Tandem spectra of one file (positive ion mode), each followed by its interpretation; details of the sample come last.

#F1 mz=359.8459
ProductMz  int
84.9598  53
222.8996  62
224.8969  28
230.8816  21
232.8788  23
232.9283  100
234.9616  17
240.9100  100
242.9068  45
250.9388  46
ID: Likely inorganic or metal-containing ion. (p = 0.65). Elutes at 18 s.

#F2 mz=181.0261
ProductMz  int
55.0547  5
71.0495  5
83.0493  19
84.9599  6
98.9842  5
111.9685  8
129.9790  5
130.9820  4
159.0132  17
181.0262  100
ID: Best ion formula, uncertain: C5H10O5P+. Elutes at 24 s.

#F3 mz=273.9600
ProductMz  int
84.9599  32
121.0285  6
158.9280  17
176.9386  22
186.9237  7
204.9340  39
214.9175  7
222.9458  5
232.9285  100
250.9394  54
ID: Likely inorganic or metal-containing ion. (p = 0.80). Elutes at 96 s.

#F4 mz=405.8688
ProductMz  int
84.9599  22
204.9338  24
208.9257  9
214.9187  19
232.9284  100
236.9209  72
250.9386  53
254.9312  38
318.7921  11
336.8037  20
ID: Likely inorganic or metal-containing ion. (p = 0.80). Elutes at 503 s.

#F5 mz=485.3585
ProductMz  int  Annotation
84.0808  5  C5H10N+ tetrahydropyridinium (piperidine type)
89.0597  7
102.0914  100  C5H12NO+
123.1168  11  C9H15+
128.1071  7  C7H14NO+
184.1698  27  C11H22NO+
202.1079  7  C9H16NO4+
302.1951  11  C15H28NO5+ (C11H21NO lost)
385.1967  6
485.3585  68  precursor
ID: Likely CC1(C)CC(OC(=O)CCC(=O)OC2CC(C)(C)N(CCO)C(C)(C)C2)CC(C)(C)N1CCO (C26H48N2O6, [M+H]+). Class: Piperidines. (p = 0.70). Elutes at 152 s.
Ranked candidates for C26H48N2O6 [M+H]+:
  0.70 CC1(C)CC(OC(=O)CCC(=O)OC2CC(C)(C)N(CCO)C(C)(C)C2)CC(C)(C)N1CCO
  0.04 CCON1C(C)(C)CC(OC(=O)CCC(=O)OC2CC(C)(C)N(OCC)C(C)(C)C2)CC1(C)C
  0.26 other

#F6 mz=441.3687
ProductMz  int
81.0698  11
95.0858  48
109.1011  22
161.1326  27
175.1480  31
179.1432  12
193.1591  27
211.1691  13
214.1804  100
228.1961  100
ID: Tentative formulas, best first: C25H49N2O4+ (87% of fragment height). If right, neutral C25H48N2O4, [M+H]+. Under C25H49N2O4+: fragments: 228.1961 C13H26NO2+, 214.1804 C12H24NO2+, 211.1691 C13H23O2+, 193.1591 C13H21O+, 179.1432 C12H19O+, 175.1480 C13H19+, 161.1326 C12H17+, 109.1011 C8H13+, 95.0858 C7H11+, 81.0698 C6H9+. Elutes at 221 s.

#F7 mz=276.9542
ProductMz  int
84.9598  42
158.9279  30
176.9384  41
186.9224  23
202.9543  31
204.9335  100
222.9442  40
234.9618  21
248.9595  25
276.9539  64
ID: Likely inorganic or metal-containing ion. (p = 0.80). Elutes at 21 s.

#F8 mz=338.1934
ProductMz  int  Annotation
84.0809  11  C5H10N+
184.1699  100  C11H22NO+ (C5H7NaO4 lost)
338.1935  13  precursor
ID: [M+Na]+ of C16H29NO5; best candidate, uncertain: COC(=O)CCC(=O)OCCN1C(C)(C)CC(O)CC1(C)C. (p = 0.52). Elutes at 84 s.
Ranked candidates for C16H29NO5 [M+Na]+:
  0.52 COC(=O)CCC(=O)OCCN1C(C)(C)CC(O)CC1(C)C
  0.48 other

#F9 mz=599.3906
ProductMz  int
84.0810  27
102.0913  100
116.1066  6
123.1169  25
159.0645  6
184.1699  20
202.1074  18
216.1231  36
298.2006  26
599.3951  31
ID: Fragments with one fitting formula: 123.1169 C9H15+, 84.0810 C5H10N+. Commonly read as 84.0810 (lysine or pipecolate immonium), though other structures fit. Tentative formulas, best first: C31H55N2O9+ (81% of fragment height). Elutes at 290 s.

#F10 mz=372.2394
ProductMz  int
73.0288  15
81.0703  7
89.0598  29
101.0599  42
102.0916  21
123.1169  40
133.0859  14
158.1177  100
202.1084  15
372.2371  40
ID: Fragments with one fitting formula: 158.1177 C8H16NO2+, 123.1169 C9H15+, 102.0916 C5H12NO+, 101.0599 C5H9O2+, 89.0598 C4H9O2+, 81.0703 C6H9+, 73.0288 C3H5O2+. Commonly read as 89.0598 (polyethylene glycol unit), though other structures fit. Tentative formulas, best first: C19H34NO6+ (83% of fragment height). Elutes at 132 s.

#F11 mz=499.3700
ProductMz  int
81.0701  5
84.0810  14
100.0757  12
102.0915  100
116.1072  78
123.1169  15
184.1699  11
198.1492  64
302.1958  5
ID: Fragments with one fitting formula: 123.1169 C9H15+, 116.1072 C6H14NO+, 102.0915 C5H12NO+, 84.0810 C5H10N+. Elutes at 118 s.

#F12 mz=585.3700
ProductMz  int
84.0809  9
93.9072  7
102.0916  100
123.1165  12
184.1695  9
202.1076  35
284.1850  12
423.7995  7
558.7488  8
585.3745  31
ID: Fragments with one fitting formula: 123.1165 C9H15+, 102.0916 C5H12NO+, 84.0809 C5H10N+. Tentative formulas, best first: C37H49N2O4+ (67% of fragment height). Elutes at 235 s.

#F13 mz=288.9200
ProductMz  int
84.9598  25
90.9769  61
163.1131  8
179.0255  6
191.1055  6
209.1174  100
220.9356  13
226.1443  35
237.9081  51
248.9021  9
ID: Likely inorganic or metal-containing ion. This scan alone may not settle the call. (p = 0.78). Elutes at 83 s.

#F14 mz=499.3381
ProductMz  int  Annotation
89.0598  10
102.0914  100  C5H12NO+
116.1072  31  C6H14NO+
123.1167  19  C9H15+
359.2159  5
ID: Best ion formula, uncertain: C26H47N2O7+. Another ion of the same compound would help confirm this. (p = 0.55). Elutes at 167 s.

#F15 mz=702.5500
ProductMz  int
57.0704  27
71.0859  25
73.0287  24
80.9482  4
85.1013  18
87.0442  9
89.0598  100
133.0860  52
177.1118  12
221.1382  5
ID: Tentative formulas, best first: C39H76NO9+ (80% of fragment height). If right, neutral C39H75NO9, [M+H]+. Under C39H76NO9+: peaks explained: 87.0442 C4H7O2+, 85.1013 C6H13+, 73.0287 C3H5O2+, 71.0859 C5H11+, 57.0704 C4H9+. Elutes at 296 s.

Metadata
Source given for the study: environmental samples
Mass spectrometer: Q Exactive
Preparation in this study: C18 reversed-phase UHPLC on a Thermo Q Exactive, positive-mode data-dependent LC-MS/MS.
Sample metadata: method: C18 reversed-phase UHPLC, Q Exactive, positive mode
Study: EMP 500 Metabolomics
Keywords: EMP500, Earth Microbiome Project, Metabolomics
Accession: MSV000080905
